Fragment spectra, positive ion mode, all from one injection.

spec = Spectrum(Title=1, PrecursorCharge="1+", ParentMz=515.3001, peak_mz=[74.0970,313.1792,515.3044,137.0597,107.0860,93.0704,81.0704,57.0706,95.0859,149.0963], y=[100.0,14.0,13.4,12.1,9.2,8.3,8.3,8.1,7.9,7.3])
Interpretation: Best ion formula, uncertain: C30H43O7+. Some main peaks are unassigned, so the spectrum may be mixed. Retention 7.7 min.

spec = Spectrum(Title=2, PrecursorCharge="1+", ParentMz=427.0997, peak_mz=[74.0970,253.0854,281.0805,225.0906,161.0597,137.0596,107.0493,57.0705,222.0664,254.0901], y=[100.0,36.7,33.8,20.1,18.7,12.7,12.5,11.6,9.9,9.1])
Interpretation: Best ion formula, uncertain: C20H20NaO9+. Retention 7.6 min.

spec = Spectrum(Title=3, PrecursorCharge="1+", ParentMz=424.3055, peak_mz=[74.0970,253.0858,281.0810,57.0706,225.0912,137.0599,161.0596,107.0857,75.1003,93.0703], y=[100.0,12.2,10.5,9.7,7.1,5.7,5.6,4.7,4.4,4.3], ion=["C4H12N+","","","C4H9+","C15H13O2+","C8H9O2+","C10H9O2+","C8H11+","","C7H9+"])
Interpretation: Best ion formula, uncertain: C24H42NO5+. Retention 7.6 min.

spec = Spectrum(Title=4, PrecursorCharge="1+", ParentMz=490.3161, peak_mz=[74.0970,137.0597,175.0754,57.0705,119.0858,107.0495,93.0703,151.0389,107.0859,271.1686], y=[100.0,23.1,10.9,10.4,9.4,9.2,8.4,8.3,8.2,7.7], ion=["C4H12N+","C8H9O2+","C11H11O2+","C4H9+","C9H11+","C7H7O+","C7H9+","C8H7O3+","C8H11+",""])
Interpretation: Best ion formula, uncertain: C28H44NO6+. Retention 7.8 min.
Possible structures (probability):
  C=C1CCC2C(C)(COC(C)=O)C(OC(C)=O)CCC2(C)C1CC(NCCCC)C1=CCOC1=O as [M+H]+ (0.36)
  CC1CC(C(C)(O)C2CCC3C4C5OC5C5(O)CC=CC(=O)C5(C)C4CCC32C)OC(=O)C1C as [M+NH4]+ (0.05)
  other (0.59)

spec = Spectrum(Title=5, PrecursorCharge="1+", ParentMz=415.2088, peak_mz=[74.0970,397.1983,415.2028,161.0960,107.0858,93.0704,121.1015,81.0705,119.0856,133.1011], y=[100.0,33.3,28.3,23.5,20.3,19.5,17.0,15.9,15.4,14.7], ion=["","C22H30NaO5+ (loss of H2O)","","C11H13O+","C8H11+","C7H9+","","C6H9+","C9H11+",""])
Interpretation: C22H32NaO6+; most likely C22H32O6 as [M+Na]+. No structure assigned. Retention 7.6 min.

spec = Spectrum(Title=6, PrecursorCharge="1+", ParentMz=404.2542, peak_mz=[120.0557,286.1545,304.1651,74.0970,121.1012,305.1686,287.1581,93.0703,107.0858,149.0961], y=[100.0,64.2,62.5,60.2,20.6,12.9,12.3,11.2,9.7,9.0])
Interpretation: Low-mass fragments fit 120.0557 C6H6N3+, 107.0858 C8H11+, 93.0703 C7H9+, 74.0970 C4H12N+. Retention 7.6 min.

spec = Spectrum(Title=7, PrecursorCharge="1+", ParentMz=387.1777, peak_mz=[177.0546,387.1806,74.0970,343.1888,189.0549,178.0582,221.0781,191.0704,325.1779,203.0699], y=[100.0,92.4,33.2,14.2,10.7,10.3,8.9,8.8,7.9,7.7], ion=["C10H9O3+","C20H28NaO6+ precursor","","C19H28NaO4+ (loss of CO2)","C11H9O3+","","C10H14NaO4+","C11H11O3+","C19H26NaO3+ (loss of CH2O3)","C12H11O3+"])
Interpretation: Best ion formula, uncertain: C20H28NaO6+. Retention 7.6 min.

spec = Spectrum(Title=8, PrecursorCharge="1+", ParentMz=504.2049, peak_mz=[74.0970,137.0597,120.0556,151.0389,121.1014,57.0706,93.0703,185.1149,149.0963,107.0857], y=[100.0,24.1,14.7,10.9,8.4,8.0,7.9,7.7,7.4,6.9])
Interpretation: Low-mass fragments fit 151.0389 C8H7O3+, 120.0556 C6H6N3+, 107.0857 C8H11+, 93.0703 C7H9+, 74.0970 C4H12N+. Retention 7.7 min.

spec = Spectrum(Title=9, PrecursorCharge="1+", ParentMz=325.2371, peak_mz=[69.0705,137.0597,115.0755,135.1168,107.0858,97.0651,133.1012,93.0703,81.0705,175.1481], y=[100.0,95.7,66.0,52.3,49.9,32.0,30.9,30.0,28.1,27.6], ion=["C5H9+","C8H9O2+","C6H11O2+","C10H15+","C8H11+","C6H9O+","","C7H9+","C6H9+","C13H19+"])
Interpretation: C19H33O4+; most likely C19H32O4 as [M+H]+. No structure assigned. Retention 7.6 min.

spec = Spectrum(Title=10, PrecursorCharge="1+", ParentMz=418.3159, peak_mz=[74.0970,98.0967,57.0706,279.1953,107.0856,95.0859,71.0861,81.0705,133.1013,75.1002], y=[100.0,14.9,12.9,6.7,4.8,4.8,4.3,4.1,4.0,3.9], ion=["C4H12N+","C6H12N+","C4H9+","","C8H11+","C7H11+","C5H11+","C6H9+","",""])
Interpretation: Best ion formula, uncertain: C22H44NO6+. Retention 7.8 min.

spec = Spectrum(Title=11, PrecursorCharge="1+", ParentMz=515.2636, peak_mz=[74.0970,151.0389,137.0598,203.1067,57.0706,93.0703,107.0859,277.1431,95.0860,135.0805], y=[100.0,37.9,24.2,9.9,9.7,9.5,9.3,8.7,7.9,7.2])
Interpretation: Best ion formula, uncertain: C29H39O8+. Some main peaks are unassigned, so the spectrum may be mixed. Retention 7.6 min.

spec = Spectrum(Title=12, PrecursorCharge="1+", ParentMz=309.1305, peak_mz=[281.1361,55.0549,97.1016,137.0598,81.0705,71.0498,107.0496,69.0705,265.1580,93.0704], y=[100.0,99.5,51.5,45.2,45.0,43.7,43.3,40.3,40.0,37.3], ion=["C13H22NaO5+ (loss of CO)","C4H7+","C7H13+","C8H9O2+","C6H9+","C4H7O+","C7H7O+","C5H9+","","C7H9+"])
Interpretation: Best ion formula, uncertain: C14H22NaO6+. Retention 7.7 min.

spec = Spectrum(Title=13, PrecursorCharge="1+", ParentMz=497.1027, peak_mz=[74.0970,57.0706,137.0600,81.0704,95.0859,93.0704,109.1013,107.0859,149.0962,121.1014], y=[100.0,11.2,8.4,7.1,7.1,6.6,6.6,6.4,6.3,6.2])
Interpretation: Low-mass fragments fit 109.1013 C8H13+, 107.0859 C8H11+, 95.0859 C7H11+, 93.0704 C7H9+, 81.0704 C6H9+, 74.0970 C4H12N+. Ranked ion formulas (unconfirmed): C20H21N2O13+ 0.16. Retention 7.7 min.

spec = Spectrum(Title=14, PrecursorCharge="1+", ParentMz=342.2638, peak_mz=[107.0859,149.0962,175.1481,184.1334,135.1169,137.0598,193.1588,105.0702,74.0970,133.1014], y=[100.0,85.5,79.0,78.5,64.5,62.7,60.4,51.2,49.2,48.3], ion=["C8H11+","","C13H19+","C10H18NO2+","C10H15+","C8H9O2+","C13H21O+","C8H9+","C4H12N+",""])
Interpretation: Best ion formula, uncertain: C19H36NO4+. Retention 7.6 min.

spec = Spectrum(Title=15, PrecursorCharge="1+", ParentMz=335.2213, peak_mz=[107.0857,95.0860,93.0701,81.0705,109.1015,121.1013,133.1011,119.0854,159.1167,109.0651], y=[100.0,90.7,84.5,81.8,77.9,74.6,61.4,59.9,56.7,53.4], ion=["C8H11+","C7H11+","C7H9+","C6H9+","C8H13+","","","C9H11+","","C7H9O+"])
Interpretation: C20H31O4+; most likely C20H30O4 as [M+H]+. No structure assigned. A better scan would help confirm this. Retention 7.6 min.
Possible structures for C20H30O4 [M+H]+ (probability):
  C=CC1(C)CC(O)C2(CCC3C(C)(C(=O)O)CCCC3(C)C2=O)C1 (0.12)
  CC1(C(=O)O)CCCC2(C)C3CCC4CC3(CCC12)CC4C(=O)O (0.05)
  CC(C)C1=CC23CCC4C(C)(C(=O)O)CCCC4(C)C2CC1OO3 (0.04)
  CC1C(=O)C23CCC4C(C)(C(=O)O)CCCC4(C)C2(O)CCC1C3 (0.03)
  Agathic acid, C=C1CCC2C(C)(C(=O)O)CCCC2(C)C1CCC(C)=CC(=O)O (0.03)
  other (0.73)

spec = Spectrum(Title=16, PrecursorCharge="1+", ParentMz=443.1675, peak_mz=[315.0835,74.0970,201.0908,159.0804,443.1667,145.0647,329.1743,193.0493,107.0859,188.0829], y=[100.0,87.8,48.6,34.8,29.1,23.7,23.6,22.7,22.5,19.0], ion=["","","C13H13O2+","C11H11O+","C22H28NaO8+ precursor","C10H9O+","","C10H9O4+","C8H11+","C12H12O2+•"])
Interpretation: Best ion formula, uncertain: C22H28NaO8+. Retention 7.6 min.

spec = Spectrum(Title=17, PrecursorCharge="1+", ParentMz=437.1205, peak_mz=[137.0597,74.0970,291.1012,263.1064,138.0632,323.1273,437.1198,292.1057,231.0804,405.0942], y=[100.0,60.5,28.7,10.6,10.0,9.9,9.5,8.1,6.5,5.9], ion=["C8H9O2+","","","C18H15O2+","","","C22H22NaO8+ precursor","","C17H11O+","C21H18NaO7+ (loss of CH4O)"])
Interpretation: Best ion formula, uncertain: C22H22NaO8+. This ion alone may not settle the call. Retention 7.6 min.

spec = Spectrum(Title=18, PrecursorCharge="1+", ParentMz=367.2087, peak_mz=[367.2086,74.0970,137.0596,145.0645,205.0856,109.1015,107.0857,81.0706,95.0859,177.0911], y=[100.0,21.0,8.5,6.6,4.2,4.0,4.0,3.9,3.9,3.3], ion=["C18H32NaO6+ precursor","","C8H9O2+","C10H9O+","","C8H13+","C8H11+","C6H9+","C7H11+","C11H13O2+"])
Interpretation: Best ion formula, uncertain: C18H32NaO6+. This ion alone may not settle the call. Retention 7.8 min.

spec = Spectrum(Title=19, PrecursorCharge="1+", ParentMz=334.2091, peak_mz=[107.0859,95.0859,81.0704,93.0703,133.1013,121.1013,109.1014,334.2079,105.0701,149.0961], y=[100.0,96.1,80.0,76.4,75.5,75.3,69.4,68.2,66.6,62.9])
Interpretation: C20H29O4+; most likely C20H28O4 as [M+H]+. No structure assigned. The selected precursor is its M+1 isotope peak. Retention 7.7 min.

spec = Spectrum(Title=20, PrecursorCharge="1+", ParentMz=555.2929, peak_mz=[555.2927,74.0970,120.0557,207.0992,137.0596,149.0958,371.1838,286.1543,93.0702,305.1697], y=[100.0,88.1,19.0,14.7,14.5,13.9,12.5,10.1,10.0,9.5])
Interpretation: Low-mass fragments fit 120.0557 C6H6N3+, 93.0702 C7H9+, 74.0970 C4H12N+. Retention 7.5 min.

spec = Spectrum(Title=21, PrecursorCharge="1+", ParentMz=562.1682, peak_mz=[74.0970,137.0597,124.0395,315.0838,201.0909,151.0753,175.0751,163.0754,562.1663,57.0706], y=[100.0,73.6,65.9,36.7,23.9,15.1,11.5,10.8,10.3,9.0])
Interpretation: Low-mass fragments fit 124.0395 C6H6NO2+, 74.0970 C4H12N+. Retention 7.5 min.

spec = Spectrum(Title=22, PrecursorCharge="1+", ParentMz=351.2163, peak_mz=[69.0341,95.0859,74.0970,107.0858,121.1013,81.0704,167.1069,93.0703,109.1015,103.0757], y=[100.0,47.5,43.0,42.1,39.9,33.3,32.7,31.6,31.4,27.7], ion=["C4H5O+","C7H11+","","C8H11+","","C6H9+","C10H15O2+","C7H9+","C8H13+","C5H11O2+"])
Interpretation: C20H31O5+; most likely C20H30O5 as [M+H]+. No structure assigned. Retention 7.7 min.

spec = Spectrum(Title=23, PrecursorCharge="1+", ParentMz=357.1328, peak_mz=[137.0597,151.0389,74.0970,138.0632,175.0750,327.1224,95.0860,143.0491,81.0706,107.0855], y=[100.0,25.9,13.0,8.8,5.7,4.4,4.2,4.1,3.6,3.6], ion=["C8H9O2+","C8H7O3+","","","C11H11O2+","C19H19O5+ (loss of CH2O)","C7H11+","C10H7O+","",""])
Interpretation: C20H21O6+; most likely C20H20O6 as [M+H]+. No structure assigned. Retention 7.7 min.
Possible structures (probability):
  Pluviatilol, COc1cc(C2OCC3C(c4ccc5c(c4)OCO5)OCC23)ccc1O as [M+H]+ (0.24)
  6-hydroxypinoresinol, COc1cc(C2OCC3C2COC3(O)c2ccc(O)c(OC)c2)ccc1O as [M+H-H2O]+ (0.09)
  other (0.67)

spec = Spectrum(Title=24, PrecursorCharge="1+", ParentMz=365.1957, peak_mz=[74.0970,107.0858,257.1896,109.1015,137.0961,137.0599,159.1166,167.1067,121.1014,81.0703], y=[100.0,51.3,50.9,41.5,39.3,39.1,38.6,37.2,31.3,30.1], ion=["","C8H11+","","C8H13+","C9H13O+","C8H9O2+","","C10H15O2+","","C6H9+"])
Interpretation: Ion formula C20H29O6+; adduct and structure open. Retention 7.6 min.

spec = Spectrum(Title=25, PrecursorCharge="1+", ParentMz=359.2189, peak_mz=[359.2200,193.0835,74.0970,137.0595,81.0704,121.1012,107.0857,93.0704,109.1015,95.0859], y=[100.0,25.1,14.9,12.0,7.1,6.8,6.8,6.1,5.9,5.9], ion=["C20H32NaO4+ precursor","C9H14NaO3+","","C8H9O2+","C6H9+","","C8H11+","C7H9+","C8H13+","C7H11+"])
Interpretation: Best ion formula, uncertain: C20H32NaO4+. Retention 7.6 min.

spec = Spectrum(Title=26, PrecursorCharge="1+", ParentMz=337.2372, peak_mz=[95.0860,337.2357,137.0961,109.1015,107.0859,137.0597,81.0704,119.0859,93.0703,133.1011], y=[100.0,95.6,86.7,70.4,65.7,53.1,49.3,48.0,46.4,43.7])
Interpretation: Low-mass fragments fit 137.0961 C9H13O+, 119.0859 C9H11+, 109.1015 C8H13+, 107.0859 C8H11+, 95.0860 C7H11+, 93.0703 C7H9+, 81.0704 C6H9+. Retention 7.5 min.

spec = Spectrum(Title=27, PrecursorCharge="1+", ParentMz=550.3374, peak_mz=[74.0970,291.1588,289.1797,331.1905,313.1797,285.1846,267.1748,349.2009,149.0962,259.1693], y=[100.0,56.0,49.3,42.5,32.7,21.4,18.7,18.2,13.9,13.7], ion=["C4H12N+","C17H23O4+","C18H25O3+","C20H27O4+","C20H25O3+","C19H25O2+","C19H23O+","C20H29O5+","","C17H23O2+"])
Interpretation: Best ion formula, uncertain: C30H48NO8+. This ion alone may not settle the call. Retention 7.5 min.

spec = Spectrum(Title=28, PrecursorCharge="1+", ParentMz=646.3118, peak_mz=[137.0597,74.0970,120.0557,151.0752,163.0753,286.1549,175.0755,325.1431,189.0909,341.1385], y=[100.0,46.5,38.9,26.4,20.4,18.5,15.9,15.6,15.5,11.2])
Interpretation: Low-mass fragments fit 120.0557 C6H6N3+, 74.0970 C4H12N+. Ranked ion formulas (unconfirmed): C36H44N3O8+ 0.18. Retention 7.8 min.

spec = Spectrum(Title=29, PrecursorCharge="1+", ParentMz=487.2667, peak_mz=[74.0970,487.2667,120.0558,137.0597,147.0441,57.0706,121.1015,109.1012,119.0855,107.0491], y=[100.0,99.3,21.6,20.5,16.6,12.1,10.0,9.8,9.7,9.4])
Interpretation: Low-mass fragments fit 120.0558 C6H6N3+, 119.0855 C9H11+, 109.1012 C8H13+, 107.0491 C7H7O+, 74.0970 C4H12N+. Retention 7.8 min.

spec = Spectrum(Title=30, PrecursorCharge="1+", ParentMz=388.3419, peak_mz=[74.0970,120.0557,121.1014,93.0703,167.1066,57.0705,107.0859,95.0859,119.0858,149.0959], y=[100.0,19.0,16.8,11.6,11.1,10.9,10.0,9.4,7.7,7.5], ion=["C4H12N+","","","C7H9+","C10H15O2+","C4H9+","C8H11+","C7H11+","C9H11+",""])
Interpretation: Best ion formula, uncertain: C22H46NO4+. Retention 7.6 min.

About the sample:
Source given for the study: environmental samples
Acquired on: Q Exactive HF
Preparation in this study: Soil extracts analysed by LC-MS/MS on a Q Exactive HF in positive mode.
Material: forest soil
Method: positive mode LC-MS/MS, Q Exactive HF
Setting: forest
Project: Tuebingen Forest Soil Meta-Metabolome
Keywords: Soil, Meta-Metabolome
